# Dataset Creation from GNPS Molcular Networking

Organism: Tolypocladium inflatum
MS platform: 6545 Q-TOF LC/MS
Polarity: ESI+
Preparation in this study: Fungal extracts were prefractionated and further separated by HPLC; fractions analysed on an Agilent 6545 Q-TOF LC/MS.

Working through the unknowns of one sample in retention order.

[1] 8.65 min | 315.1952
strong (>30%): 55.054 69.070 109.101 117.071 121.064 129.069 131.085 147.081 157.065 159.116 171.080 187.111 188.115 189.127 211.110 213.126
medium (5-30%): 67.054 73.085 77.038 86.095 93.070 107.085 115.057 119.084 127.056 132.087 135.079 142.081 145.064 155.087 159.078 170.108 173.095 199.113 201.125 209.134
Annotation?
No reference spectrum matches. No formula scored well. Fragments with one fitting formula: 159.116 C12H15+, 131.085 C10H11+, 129.069 C10H9+, 117.071 C9H9+, 109.101 C8H13+, 107.085 C8H11+, 93.070 C7H9+, 86.095 C5H12N+, 77.038 C6H5+, 69.070 C5H9+, 67.054 C5H7+, 55.054 C4H7+. Often a marker: 86.095 (leucine or isoleucine immonium); isomers are possible.

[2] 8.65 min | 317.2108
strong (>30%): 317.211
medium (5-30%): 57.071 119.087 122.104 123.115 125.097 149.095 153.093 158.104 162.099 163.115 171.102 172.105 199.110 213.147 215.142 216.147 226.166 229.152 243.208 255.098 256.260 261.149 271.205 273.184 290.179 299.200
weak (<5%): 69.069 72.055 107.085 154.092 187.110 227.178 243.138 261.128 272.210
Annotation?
Ion C20H29O3+, likely [M+H]+ of C20H28O3; structure open.

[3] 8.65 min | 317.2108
strong (>30%): 55.055 [C4H7+] 79.054 [C6H7+] 81.070 [C6H9+] 85.064 [C5H9O+] 97.102 105.070 [C8H9+] 107.086 [C8H11+] 119.084 121.100 [C9H13+] 126.090 131.086 [C10H11+] 135.081 [C9H11O+] 137.131 145.100 [C11H13+] 146.068 149.097 [C10H13O+] 149.130 159.116 [C12H15+] 161.134 163.111 [C11H15O+] 173.132 [C13H17+] 176.116 186.137 187.110 [C13H15O+] 197.130 203.142 [C14H19O+] 239.106 254.201 [C19H26+•] 271.203
medium (5-30%): 82.074 93.068 109.101 [C8H13+] 153.091 [C9H13O2+] 165.128 [C11H17O+] 173.097 185.131
Annotation?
Ion C20H29O3+, likely [M+H]+ of C20H28O3; structure open. Estimated probability 0.78.

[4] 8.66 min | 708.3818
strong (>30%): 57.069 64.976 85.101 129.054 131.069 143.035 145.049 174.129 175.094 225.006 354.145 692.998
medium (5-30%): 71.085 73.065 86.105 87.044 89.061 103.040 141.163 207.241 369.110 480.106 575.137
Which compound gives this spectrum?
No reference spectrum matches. No formula scored well. Fragments with one fitting formula: 141.163 C10H21+, 87.044 C4H7O2+, 85.101 C6H13+, 71.085 C5H11+, 57.069 C4H9+.

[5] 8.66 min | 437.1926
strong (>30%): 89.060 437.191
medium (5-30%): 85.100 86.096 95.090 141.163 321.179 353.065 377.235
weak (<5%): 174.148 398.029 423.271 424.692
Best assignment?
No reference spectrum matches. No formula scored well. Fragments with one fitting formula: 141.163 C10H21+, 89.060 C4H9O2+, 86.096 C5H12N+, 85.100 C6H13+. Often a marker: 89.060 (polyethylene glycol unit), 86.096 (leucine or isoleucine immonium); isomers are possible.

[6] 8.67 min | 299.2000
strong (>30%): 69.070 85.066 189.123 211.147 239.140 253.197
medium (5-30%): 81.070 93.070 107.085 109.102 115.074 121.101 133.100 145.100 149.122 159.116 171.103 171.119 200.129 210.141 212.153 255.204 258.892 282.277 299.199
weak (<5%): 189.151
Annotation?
Composition C20H27O2+; not identified further.

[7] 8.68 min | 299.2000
strong (>30%): 55.054 [C4H7+] 83.086 [C6H11+] 91.054 [C7H7+] 109.102 141.071 [C11H9+]
medium (5-30%): 59.048 [C3H7O+] 65.040 79.054 [C6H7+] 94.065 131.086 [C10H11+] 133.102 155.083 159.071 182.110 209.133 [C16H17+]
Annotation?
Tentative composition C20H27O2+. Estimated probability 0.79.

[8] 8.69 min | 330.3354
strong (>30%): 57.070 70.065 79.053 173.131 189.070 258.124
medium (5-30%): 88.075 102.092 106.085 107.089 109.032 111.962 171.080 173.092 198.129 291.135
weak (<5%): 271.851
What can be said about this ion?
Composition C20H44NO2+; not identified further.

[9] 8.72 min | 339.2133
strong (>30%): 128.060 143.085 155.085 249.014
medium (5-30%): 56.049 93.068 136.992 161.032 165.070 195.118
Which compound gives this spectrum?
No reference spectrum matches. No formula scored well. Fragments with one fitting formula: 155.085 C12H11+, 143.085 C11H11+, 56.049 C3H6N+.

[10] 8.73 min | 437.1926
strong (>30%): 73.028 [C3H5O2+] 105.898 186.130 266.116 267.193 303.120 [C15H20NaO5+] 354.144 385.306
medium (5-30%): 71.085 [C5H11+] 123.117 [C9H15+] 209.132 [C16H17+] 304.123 343.062
weak (<5%): 337.173
Which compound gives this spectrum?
Tentative composition C24H30NaO6+. This scan alone may not settle the call. Estimated probability 0.76.

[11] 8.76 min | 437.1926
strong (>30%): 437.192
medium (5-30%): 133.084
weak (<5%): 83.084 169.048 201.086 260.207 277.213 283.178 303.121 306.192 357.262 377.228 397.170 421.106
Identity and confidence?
Tentative composition C24H30NaO6+. This scan alone may not settle the call.

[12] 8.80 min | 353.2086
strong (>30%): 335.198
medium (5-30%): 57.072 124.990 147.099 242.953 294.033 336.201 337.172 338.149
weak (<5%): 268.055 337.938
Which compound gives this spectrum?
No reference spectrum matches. No formula scored well. Losses from the precursor: H2O to 335.198.

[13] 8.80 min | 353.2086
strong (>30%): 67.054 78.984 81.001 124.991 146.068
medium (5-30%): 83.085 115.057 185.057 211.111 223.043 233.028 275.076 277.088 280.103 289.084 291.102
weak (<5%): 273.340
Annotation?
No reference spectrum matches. No formula scored well. Fragments with one fitting formula: 83.085 C6H11+, 67.054 C5H7+.

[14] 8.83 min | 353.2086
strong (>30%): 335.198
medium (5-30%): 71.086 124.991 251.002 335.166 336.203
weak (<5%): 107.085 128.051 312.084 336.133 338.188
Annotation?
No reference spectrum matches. Formula candidates: C18H29N2O5+ (52% of fragment height). Losses from the precursor: H2O to 335.198. Fragments with one fitting formula: 71.086 C5H11+.

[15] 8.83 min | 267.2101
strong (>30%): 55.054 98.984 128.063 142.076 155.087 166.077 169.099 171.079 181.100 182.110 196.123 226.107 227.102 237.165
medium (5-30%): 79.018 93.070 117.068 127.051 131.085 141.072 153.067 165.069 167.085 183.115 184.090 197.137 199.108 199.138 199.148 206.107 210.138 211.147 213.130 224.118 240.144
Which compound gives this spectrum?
Tentative composition C20H27+. Some main peaks are unassigned, so the spectrum may be mixed.

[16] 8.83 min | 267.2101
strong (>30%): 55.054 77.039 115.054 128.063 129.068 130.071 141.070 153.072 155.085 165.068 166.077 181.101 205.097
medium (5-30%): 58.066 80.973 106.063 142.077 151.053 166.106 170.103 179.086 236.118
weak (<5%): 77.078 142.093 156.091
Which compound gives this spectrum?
Tentative composition C20H27+.
